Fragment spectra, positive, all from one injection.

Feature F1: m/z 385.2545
#1 385.254 Th, 100 C17H33N6O4+ precursor
#2 353.100 Th, 2
#3 352.086 Th, 1
#4 329.316 Th, 1
#5 323.089 Th, 5
#6 307.097 Th, 2
#7 295.094 Th, 1
#8 261.325 Th, 1
#9 232.927 Th, 1
#10 214.097 Th, 8
#11 204.043 Th, 5
#12 200.117 Th, 10 C12H14N3+ (loss of C5H19N3O4)
#13 198.102 Th, 11 C12H12N3+ (loss of C5H21N3O4)
#14 188.071 Th, 1 C11H10NO2+ (loss of C6H23N5O2)
#15 167.070 Th, 2 C9H11O3+
#16 159.115 Th, 1
#17 153.054 Th, 4 C8H9O3+
#18 151.075 Th, 1 C9H11O2+
#19 121.101 Th, 2 C9H13+
#20 119.085 Th, 2 C9H11+
#21 107.085 Th, 1 C8H11+
#22 95.085 Th, 2 C7H11+
#23 91.928 Th, 1
#24 86.096 Th, 1 C5H12N+
#25 81.070 Th, 1 C6H9+
#26 72.081 Th, 2 C4H10N+
#27 70.065 Th, 2 C4H8N+
#28 69.070 Th, 1 C5H9+
Result: Tentative composition C17H33N6O4+. This spectrum alone may not be enough to confirm it. (p = 0.53). RT 3.6 min.
Chance of each structure for C17H32N6O4 [M+H]+: leucylprolylarginine, CC(C)CC(N)C(=O)N1CCCC1C(=O)NC(CCCN=C(N)N)C(=O)O: 0.08 | Ile-Pro-Arg, CCC(C)C(N)C(=O)N1CCCC1C(=O)NC(CCCN=C(N)N)C(=O)O: 0.03 | other: 0.89

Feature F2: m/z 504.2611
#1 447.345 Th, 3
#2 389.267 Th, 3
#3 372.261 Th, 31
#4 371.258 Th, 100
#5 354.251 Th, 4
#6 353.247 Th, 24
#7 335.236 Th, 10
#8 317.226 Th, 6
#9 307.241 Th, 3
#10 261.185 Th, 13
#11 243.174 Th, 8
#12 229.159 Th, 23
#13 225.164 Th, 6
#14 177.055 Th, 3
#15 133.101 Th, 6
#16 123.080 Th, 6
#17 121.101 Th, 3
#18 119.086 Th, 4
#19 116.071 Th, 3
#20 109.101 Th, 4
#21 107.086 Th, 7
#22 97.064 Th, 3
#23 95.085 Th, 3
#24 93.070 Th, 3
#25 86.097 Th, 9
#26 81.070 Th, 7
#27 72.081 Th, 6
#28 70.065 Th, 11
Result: The ion is C24H42NO8S+. RT 3.6 min.

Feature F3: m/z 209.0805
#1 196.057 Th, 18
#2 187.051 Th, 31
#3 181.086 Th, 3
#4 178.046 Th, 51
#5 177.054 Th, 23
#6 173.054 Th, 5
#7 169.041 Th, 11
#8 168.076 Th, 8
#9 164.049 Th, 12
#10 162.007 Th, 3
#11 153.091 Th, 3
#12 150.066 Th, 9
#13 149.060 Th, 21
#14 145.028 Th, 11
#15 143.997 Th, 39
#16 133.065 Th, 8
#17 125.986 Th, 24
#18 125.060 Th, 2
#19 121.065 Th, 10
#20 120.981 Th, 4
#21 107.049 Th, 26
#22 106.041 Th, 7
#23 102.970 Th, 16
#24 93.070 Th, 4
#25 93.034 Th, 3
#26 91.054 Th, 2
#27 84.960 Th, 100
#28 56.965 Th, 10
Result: The ion is C11H13O4+. Some main peaks are unassigned, so the spectrum may be mixed. RT 3.6 min.

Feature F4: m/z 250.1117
#1 250.112 Th, 57 C11H16N5S+ precursor
#2 196.057 Th, 5
#3 194.050 Th, 15 C7H8N5S+ (loss of C4H8)
#4 187.051 Th, 6
#5 183.053 Th, 6
#6 182.049 Th, 100 C6H8N5S+ (loss of C5H8)
#7 178.046 Th, 5
#8 95.086 Th, 4
#9 69.070 Th, 14 C5H9+ (loss of C6H7N5S)
#10 59.050 Th, 4
Result: Tentatively N-(3-methylbut-2-enyl)-2-methylsulfanyl-7H-purin-6-amine, CSc1nc(NCC=C(C)C)c2[nH]cnc2n1 (C11H15N5S, [M+H]+). (p = 0.59). RT 3.6 min.
Chance of each structure for C11H15N5S [M+H]+: N-(3-methylbut-2-enyl)-2-methylsulfanyl-7H-purin-6-amine, CSc1nc(NCC=C(C)C)c2[nH]cnc2n1: 0.59 | other: 0.41

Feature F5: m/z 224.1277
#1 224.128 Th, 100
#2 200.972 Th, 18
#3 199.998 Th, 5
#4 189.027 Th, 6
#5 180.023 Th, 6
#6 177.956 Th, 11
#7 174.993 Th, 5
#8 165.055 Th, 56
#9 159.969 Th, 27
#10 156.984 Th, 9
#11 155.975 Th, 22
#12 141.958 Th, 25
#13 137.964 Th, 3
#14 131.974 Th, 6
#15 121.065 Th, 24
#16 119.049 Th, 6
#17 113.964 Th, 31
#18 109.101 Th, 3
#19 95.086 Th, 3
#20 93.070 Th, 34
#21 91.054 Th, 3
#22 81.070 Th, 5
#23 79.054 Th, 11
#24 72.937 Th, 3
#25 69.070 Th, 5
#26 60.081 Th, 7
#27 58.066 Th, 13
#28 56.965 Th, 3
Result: The ion is C12H18NO3+. RT 3.6 min.

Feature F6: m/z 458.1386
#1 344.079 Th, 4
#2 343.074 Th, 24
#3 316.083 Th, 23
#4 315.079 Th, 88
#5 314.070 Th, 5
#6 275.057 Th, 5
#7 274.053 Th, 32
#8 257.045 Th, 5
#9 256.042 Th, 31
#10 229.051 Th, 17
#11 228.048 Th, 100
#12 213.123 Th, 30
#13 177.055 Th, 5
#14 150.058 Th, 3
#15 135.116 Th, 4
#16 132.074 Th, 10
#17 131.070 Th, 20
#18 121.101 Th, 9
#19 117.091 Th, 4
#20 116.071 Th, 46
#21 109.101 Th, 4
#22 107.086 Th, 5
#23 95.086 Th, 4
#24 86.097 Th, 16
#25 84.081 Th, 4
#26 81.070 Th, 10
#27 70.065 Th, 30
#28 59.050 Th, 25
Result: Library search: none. Tentative formulas, best first: C22H24N3O6S+ (97% of fragment height). Small ions: 121.101 C9H13+, 116.071 C5H10NO2+, 86.097 C5H12N+, 81.070 C6H9+, 70.065 C4H8N+, 59.050 C3H7O+. RT 3.6 min.

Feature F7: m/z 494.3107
#1 430.295 Th, 18 C26H40NO4+ (loss of CH2O2 + H2O)
#2 412.282 Th, 32
#3 376.212 Th, 65 C21H30NO5+ (loss of C6H14O2)
#4 330.205 Th, 53 C20H28NO3+ (loss of C7H16O4)
#5 313.179 Th, 31
#6 312.195 Th, 100
#7 304.189 Th, 49 C18H26NO3+ (loss of C9H18O4)
#8 295.168 Th, 16
#9 288.166 Th, 17
#10 287.164 Th, 61 C18H23O3+
#11 277.215 Th, 34 C18H29O2+
#12 258.185 Th, 31 C17H24NO+
#13 245.153 Th, 44 C16H21O2+
#14 182.081 Th, 41 C9H12NO3+
#15 165.054 Th, 32 C9H9O3+
#16 163.112 Th, 19 C11H15O+
#17 161.133 Th, 16 C12H17+
#18 151.112 Th, 25 C10H15O+
#19 136.075 Th, 21 C8H10NO+
#20 134.060 Th, 18 C8H8NO+
#21 109.101 Th, 25 C8H13+
#22 107.085 Th, 15 C8H11+
#23 99.080 Th, 18 C6H11O+
#24 95.086 Th, 19 C7H11+
#25 93.070 Th, 18 C7H9+
#26 81.070 Th, 32 C6H9+
#27 70.065 Th, 16 C4H8N+
#28 67.055 Th, 26 C5H7+
Result: Ion C27H44NO7+, likely [M+H]+ of C27H43NO7; structure open. (p = 0.71). RT 3.6 min.

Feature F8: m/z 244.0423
#1 244.042 Th, 90 C13H10NO2S+ precursor
#2 217.051 Th, 15
#3 216.048 Th, 100 C12H10NOS+ (loss of CO)
#4 203.035 Th, 2
#5 202.032 Th, 17 C11H8NOS+ (loss of C2H2O)
#6 201.023 Th, 3
#7 183.068 Th, 3
Result: Ion C13H10NO2S+, likely [M+H]+ of C13H9NO2S; structure open. (p = 0.72). RT 3.6 min.

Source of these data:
Organism or sample type: Mus musculus
MS platform: Q Exactive
Strain: C57BL/6N
Material: feces
Method: C18 UHPLC, Q Exactive, positive mode
Project: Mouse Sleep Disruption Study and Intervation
Keywords: Sleep Disruption
Repository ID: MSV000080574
